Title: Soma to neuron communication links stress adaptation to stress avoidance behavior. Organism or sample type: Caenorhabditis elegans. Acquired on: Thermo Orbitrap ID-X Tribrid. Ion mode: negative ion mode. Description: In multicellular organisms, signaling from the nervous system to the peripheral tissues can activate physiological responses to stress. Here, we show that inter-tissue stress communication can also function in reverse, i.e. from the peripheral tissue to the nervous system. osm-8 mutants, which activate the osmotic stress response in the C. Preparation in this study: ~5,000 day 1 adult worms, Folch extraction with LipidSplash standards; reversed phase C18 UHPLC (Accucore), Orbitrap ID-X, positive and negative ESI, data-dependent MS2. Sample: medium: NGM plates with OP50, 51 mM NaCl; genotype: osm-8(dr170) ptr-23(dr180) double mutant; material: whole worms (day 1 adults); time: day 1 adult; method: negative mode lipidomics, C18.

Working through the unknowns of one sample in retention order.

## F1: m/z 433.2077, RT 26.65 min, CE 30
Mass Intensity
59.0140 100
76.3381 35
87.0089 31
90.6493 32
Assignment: The ion is C20H33O10-. Estimated probability 0.98. The spectrum may be mixed.
Peak assignments: 59.0140 = C2H3O2-; 87.0089 = C3H3O3-

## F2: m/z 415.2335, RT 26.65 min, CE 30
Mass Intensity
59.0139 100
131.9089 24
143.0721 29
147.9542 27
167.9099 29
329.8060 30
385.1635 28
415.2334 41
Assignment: The ion is C21H35O8-. A better scan would help confirm this. The spectrum may be mixed.

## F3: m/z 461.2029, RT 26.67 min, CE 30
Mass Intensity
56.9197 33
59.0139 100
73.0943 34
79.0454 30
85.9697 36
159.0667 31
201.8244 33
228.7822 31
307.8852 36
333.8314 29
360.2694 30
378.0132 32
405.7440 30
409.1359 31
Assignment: Tentative composition C21H33O11-. A better scan would help confirm this. Some main peaks are unassigned, so the spectrum may be mixed. The spectrum may be mixed.

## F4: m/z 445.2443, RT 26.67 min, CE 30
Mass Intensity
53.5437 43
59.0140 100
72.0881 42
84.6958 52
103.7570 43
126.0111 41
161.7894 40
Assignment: Tentative composition C22H37O9-. A better scan would help confirm this. Some main peaks are unassigned, so the spectrum may be mixed. The spectrum may be mixed.

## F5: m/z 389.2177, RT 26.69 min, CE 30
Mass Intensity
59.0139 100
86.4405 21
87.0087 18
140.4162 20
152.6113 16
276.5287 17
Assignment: The ion is C19H33O8-. Estimated probability 0.96. The spectrum may be mixed.
Peak assignments: 59.0139 = C2H3O2-; 87.0087 = C3H3O3-

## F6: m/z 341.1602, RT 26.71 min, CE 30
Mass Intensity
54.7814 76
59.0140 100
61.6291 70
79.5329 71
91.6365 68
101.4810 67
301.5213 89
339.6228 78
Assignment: The ion is C17H25O7-. This ion alone may not settle the call. Some main peaks are unassigned, so the spectrum may be mixed. The spectrum may be mixed.

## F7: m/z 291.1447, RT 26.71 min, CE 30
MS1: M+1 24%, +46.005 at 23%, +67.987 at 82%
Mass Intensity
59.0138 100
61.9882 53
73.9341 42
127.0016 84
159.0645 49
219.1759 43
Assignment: The ion is C13H23O7-. This ion alone may not settle the call. Some main peaks are unassigned, so the spectrum may be mixed.

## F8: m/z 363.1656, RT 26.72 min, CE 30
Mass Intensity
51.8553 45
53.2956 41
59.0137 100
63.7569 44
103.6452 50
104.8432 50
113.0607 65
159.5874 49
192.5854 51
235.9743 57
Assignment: The ion is C16H27O9-. Some main peaks are unassigned, so the spectrum may be mixed. The spectrum may be mixed.

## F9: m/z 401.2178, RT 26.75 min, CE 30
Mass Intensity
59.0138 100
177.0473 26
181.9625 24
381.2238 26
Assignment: Tentative composition C20H33O8-. Estimated probability 0.89. The spectrum may be mixed.
Peak assignments: 59.0138 = C2H3O2-

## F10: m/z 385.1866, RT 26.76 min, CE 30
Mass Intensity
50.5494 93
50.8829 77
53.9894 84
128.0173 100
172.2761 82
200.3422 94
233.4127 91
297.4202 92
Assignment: Tentative composition C19H29O8-. A better scan would help confirm this. Some main peaks are unassigned, so the spectrum may be mixed. The spectrum may be mixed.

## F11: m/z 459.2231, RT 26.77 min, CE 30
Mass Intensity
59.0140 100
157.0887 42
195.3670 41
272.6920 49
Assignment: Tentative composition C22H35O10-. This ion alone may not settle the call. Some main peaks are unassigned, so the spectrum may be mixed. The spectrum may be mixed.

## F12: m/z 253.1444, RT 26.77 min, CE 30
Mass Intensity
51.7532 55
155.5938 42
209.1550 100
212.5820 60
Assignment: The ion is C14H21O4-. A better scan would help confirm this. The spectrum may be mixed.

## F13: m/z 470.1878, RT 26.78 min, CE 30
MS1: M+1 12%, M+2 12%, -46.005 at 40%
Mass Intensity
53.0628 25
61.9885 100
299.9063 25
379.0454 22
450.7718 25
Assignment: Candidate ion formulas, none certain: C18H32NO13- (score 0.10, explains 34%). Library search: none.

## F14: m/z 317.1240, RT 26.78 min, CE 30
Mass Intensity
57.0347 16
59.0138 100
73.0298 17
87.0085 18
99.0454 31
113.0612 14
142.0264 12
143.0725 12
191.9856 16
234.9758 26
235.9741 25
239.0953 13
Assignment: Tentative composition C14H21O8-. A better scan would help confirm this. Estimated probability 0.82. The spectrum may be mixed.
Peak assignments: 57.0347 = C3H5O-; 59.0138 = C2H3O2-; 73.0298 = C3H5O2-; 87.0085 = C3H3O3-; 99.0454 = C5H7O2-; 113.0612 = C6H9O2-; 142.0264 = C6H6O4-•

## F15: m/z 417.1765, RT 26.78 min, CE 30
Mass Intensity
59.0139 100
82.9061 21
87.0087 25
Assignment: Tentative composition C19H29O10-. Estimated probability 0.79. The spectrum may be mixed.
Peak assignments: 59.0139 = C2H3O2-; 87.0087 = C3H3O3-

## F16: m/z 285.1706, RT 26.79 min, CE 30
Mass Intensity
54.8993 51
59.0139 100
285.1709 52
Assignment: Tentative composition C15H25O5-. A better scan would help confirm this. Estimated probability 0.84. The spectrum may be mixed.
Peak assignments: 59.0139 = C2H3O2-; 285.1709 = C15H25O5- precursor

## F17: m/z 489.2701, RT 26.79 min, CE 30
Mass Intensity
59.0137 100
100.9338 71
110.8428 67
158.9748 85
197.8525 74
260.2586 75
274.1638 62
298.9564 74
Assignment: Tentative composition C24H41O10-. A better scan would help confirm this. Some main peaks are unassigned, so the spectrum may be mixed. The spectrum may be mixed.

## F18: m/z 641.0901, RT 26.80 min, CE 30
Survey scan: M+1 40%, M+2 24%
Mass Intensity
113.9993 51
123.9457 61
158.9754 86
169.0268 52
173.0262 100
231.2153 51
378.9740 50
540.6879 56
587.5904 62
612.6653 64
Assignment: Reads as inorganic or metal-containing ion. Estimated probability 0.65.

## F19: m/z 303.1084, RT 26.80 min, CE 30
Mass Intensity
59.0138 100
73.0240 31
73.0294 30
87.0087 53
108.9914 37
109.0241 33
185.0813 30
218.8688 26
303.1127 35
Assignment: Tentative composition C13H19O8-. A better scan would help confirm this. Estimated probability 0.86. The spectrum may be mixed.
Peak assignments: 59.0138 = C2H3O2-; 73.0294 = C3H5O2-; 87.0087 = C3H3O3-; 185.0813 = C9H13O4-

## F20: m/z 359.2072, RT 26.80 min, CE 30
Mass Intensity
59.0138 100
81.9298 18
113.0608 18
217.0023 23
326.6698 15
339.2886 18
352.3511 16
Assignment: Tentative composition C18H31O7-. Estimated probability 0.60. The spectrum may be mixed.
Peak assignments: 59.0138 = C2H3O2-; 113.0608 = C6H9O2-

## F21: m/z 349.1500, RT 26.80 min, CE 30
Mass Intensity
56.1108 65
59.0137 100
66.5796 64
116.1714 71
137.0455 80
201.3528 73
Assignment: Tentative composition C15H25O9-. A better scan would help confirm this. Some main peaks are unassigned, so the spectrum may be mixed. The spectrum may be mixed.

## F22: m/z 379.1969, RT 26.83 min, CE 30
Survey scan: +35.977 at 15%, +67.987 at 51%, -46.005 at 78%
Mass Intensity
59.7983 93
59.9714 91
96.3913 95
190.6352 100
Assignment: Tentative composition C17H31O9-. A better scan would help confirm this. Some main peaks are unassigned, so the spectrum may be mixed.

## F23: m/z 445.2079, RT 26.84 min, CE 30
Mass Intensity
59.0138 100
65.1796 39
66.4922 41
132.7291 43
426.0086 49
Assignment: Tentative composition C21H33O10-. This ion alone may not settle the call. Some main peaks are unassigned, so the spectrum may be mixed. The spectrum may be mixed.

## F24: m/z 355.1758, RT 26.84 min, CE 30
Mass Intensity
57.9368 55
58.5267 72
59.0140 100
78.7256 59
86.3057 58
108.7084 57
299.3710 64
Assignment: Tentative composition C18H27O7-. This ion alone may not settle the call. Some main peaks are unassigned, so the spectrum may be mixed. The spectrum may be mixed.

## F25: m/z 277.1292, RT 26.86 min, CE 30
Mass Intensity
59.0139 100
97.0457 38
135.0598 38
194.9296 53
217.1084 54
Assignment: Tentative composition C12H21O7-. Estimated probability 0.85. The spectrum may be mixed.
Peak assignments: 59.0139 = C2H3O2-; 217.1084 = C10H17O5- loss of C2H4O2

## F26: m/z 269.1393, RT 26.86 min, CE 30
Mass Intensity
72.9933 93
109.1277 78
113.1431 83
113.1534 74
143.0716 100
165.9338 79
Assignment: Tentative composition C14H21O5-. The spectrum may be mixed.

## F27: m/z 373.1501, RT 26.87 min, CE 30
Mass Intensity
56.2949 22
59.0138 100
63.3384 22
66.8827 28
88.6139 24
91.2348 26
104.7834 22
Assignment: The ion is C17H25O9-. A better scan would help confirm this. Some main peaks are unassigned, so the spectrum may be mixed. The spectrum may be mixed.

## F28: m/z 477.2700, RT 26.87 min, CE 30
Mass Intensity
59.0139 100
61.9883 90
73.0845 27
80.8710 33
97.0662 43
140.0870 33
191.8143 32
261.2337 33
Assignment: Tentative composition C23H41O10-. This ion alone may not settle the call. Some main peaks are unassigned, so the spectrum may be mixed. The spectrum may be mixed.

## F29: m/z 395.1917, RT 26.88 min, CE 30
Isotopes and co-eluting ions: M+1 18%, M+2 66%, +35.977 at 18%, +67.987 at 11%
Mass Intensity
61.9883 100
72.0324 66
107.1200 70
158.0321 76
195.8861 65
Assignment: Tentative composition C17H31O10-. This ion alone may not settle the call. Some main peaks are unassigned, so the spectrum may be mixed.
